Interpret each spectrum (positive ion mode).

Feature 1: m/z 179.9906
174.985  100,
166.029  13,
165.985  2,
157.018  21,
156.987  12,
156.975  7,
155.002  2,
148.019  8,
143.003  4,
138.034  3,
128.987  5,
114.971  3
Probably not a sample metabolite as such: calcium adduct ion, CaC5H6N3S+. Retention 0.7 min.

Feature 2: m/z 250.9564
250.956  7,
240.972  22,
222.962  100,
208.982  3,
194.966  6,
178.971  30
Reads as inorganic or metal-containing ion. Retention 0.7 min.

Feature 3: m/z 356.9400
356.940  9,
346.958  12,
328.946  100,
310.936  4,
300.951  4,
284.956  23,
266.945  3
Reads as inorganic or metal-containing ion. Retention 0.8 min.

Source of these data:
MS platform: Q-Exactive
Run details: run type: blank
Title: Pseudonitzschia Metabolomes
Accession: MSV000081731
